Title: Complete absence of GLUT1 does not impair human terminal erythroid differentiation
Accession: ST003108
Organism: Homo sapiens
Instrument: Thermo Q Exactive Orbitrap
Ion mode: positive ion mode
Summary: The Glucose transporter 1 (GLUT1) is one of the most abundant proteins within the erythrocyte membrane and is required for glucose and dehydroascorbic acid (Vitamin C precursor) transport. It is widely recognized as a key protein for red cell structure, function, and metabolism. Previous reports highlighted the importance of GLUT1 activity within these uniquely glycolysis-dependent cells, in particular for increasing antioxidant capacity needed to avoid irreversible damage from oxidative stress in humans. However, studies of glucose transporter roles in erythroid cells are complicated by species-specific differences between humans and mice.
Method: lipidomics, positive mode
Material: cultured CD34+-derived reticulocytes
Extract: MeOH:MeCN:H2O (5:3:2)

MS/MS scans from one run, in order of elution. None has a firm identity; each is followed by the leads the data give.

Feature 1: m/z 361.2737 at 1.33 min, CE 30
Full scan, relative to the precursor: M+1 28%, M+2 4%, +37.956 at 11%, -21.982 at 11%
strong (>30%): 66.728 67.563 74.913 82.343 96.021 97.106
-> Tentative composition C23H37O3+. A better scan would help confirm this. Much of the strong signal is not assigned to this ion.

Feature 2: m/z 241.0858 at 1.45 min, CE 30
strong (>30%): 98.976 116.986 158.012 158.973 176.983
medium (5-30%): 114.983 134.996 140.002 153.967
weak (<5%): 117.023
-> Probably not a sample metabolite as such: calcium adduct ion, CaC9H17N2O3+. The spectrum may be mixed.

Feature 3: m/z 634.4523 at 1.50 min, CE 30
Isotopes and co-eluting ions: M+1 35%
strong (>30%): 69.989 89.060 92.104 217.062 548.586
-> Tentative composition C33H64NO10+. Much of the strong signal is not assigned to this ion.

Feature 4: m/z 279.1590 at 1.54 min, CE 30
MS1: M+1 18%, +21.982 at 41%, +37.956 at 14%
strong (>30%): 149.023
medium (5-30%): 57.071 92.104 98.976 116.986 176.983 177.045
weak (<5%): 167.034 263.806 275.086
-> Tentatively MEHP, CCCCC(CC)COC(=O)c1ccccc1C(=O)O (C16H22O4, [M+H]+). Class: Benzene and substituted derivatives.
Possible structures for C16H22O4 [M+H]+ (probability): MEHP, CCCCC(CC)COC(=O)c1ccccc1C(=O)O: 55%; Dibutyl phthalate, CCCCOC(=O)c1ccccc1C(=O)OCCCC: 8%; Octyl hydrogen phthalate, CCCCCCCCOC(=O)c1ccccc1C(=O)O: 6%; Diisobutyl phthalate, CC(C)COC(=O)c1ccccc1C(=O)OCC(C)C: 4%; other: 27%
Peak formulas, by exact mass: 149.023 C8H5O3+; 57.071 C4H9+

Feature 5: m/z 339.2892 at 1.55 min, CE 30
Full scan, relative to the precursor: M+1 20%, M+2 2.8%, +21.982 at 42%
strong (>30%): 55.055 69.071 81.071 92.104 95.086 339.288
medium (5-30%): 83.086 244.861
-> The ion is C21H39O3+.
Possible structures for C21H38O3 [M+H]+ (probability): 1,3-dioxacyclotricos-13-en-2-one, O=C1OCCCCCCCCCC=CCCCCCCCCCO1: 8%; other: 92%
Peak formulas, by exact mass: 339.288 precursor; 95.086 C7H11+; 83.086 C6H11+; 81.071 C6H9+; 69.071 C5H9+; 55.055 C4H7+

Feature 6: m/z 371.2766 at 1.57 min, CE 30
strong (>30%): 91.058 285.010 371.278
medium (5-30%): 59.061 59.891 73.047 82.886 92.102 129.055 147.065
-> The ion is C19H40NaO5+. This ion alone may not settle the call. Much of the strong signal is not assigned to this ion. The spectrum may be mixed.

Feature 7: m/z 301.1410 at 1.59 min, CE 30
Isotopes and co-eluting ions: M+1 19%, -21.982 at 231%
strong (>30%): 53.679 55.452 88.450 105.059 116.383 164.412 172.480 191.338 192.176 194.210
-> The ion is C16H22NaO4+. This ion alone may not settle the call. Much of the strong signal is not assigned to this ion.

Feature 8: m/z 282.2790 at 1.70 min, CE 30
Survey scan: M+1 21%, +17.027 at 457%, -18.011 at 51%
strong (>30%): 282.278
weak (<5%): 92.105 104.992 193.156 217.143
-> Tentative composition C18H36NO+.

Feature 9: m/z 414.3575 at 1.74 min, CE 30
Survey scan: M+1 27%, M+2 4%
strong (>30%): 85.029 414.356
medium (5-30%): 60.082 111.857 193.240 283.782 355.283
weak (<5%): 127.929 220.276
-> Formula candidates: C24H48NO4+ (score 0.78, explains 36%). If C24H48NO4+: fragment formulas: 85.029 C4H5O2+, 60.082 C3H10N+.

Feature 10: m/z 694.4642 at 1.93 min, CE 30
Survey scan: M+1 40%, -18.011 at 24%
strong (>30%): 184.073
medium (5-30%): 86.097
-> Probably PC 27:1;O2, C35H69NO10P, as [M]+. A better scan would help confirm this.
Peak formulas, by exact mass: 184.073 C5H15NO4P+; 86.097 C5H12N+

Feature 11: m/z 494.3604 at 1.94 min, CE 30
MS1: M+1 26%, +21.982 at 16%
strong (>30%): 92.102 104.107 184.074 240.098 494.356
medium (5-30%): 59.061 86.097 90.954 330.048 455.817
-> No annotation.

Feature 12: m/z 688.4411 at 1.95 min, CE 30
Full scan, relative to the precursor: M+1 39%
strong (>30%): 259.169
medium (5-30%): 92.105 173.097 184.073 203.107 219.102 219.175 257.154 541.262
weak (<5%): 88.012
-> Not annotated.

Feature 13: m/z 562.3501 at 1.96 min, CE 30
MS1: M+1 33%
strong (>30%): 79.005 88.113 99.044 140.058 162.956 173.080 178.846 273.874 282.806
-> The ion is C28H53NO8P+. This ion alone may not settle the call.

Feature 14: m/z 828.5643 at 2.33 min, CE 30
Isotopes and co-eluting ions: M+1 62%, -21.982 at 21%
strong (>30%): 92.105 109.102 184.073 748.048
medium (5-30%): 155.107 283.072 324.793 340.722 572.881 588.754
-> Unassigned.

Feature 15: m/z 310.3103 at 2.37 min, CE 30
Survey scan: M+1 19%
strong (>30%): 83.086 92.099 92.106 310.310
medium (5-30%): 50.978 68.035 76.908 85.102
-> Tentative composition C20H40NO+. Much of the strong signal is not assigned to this ion.
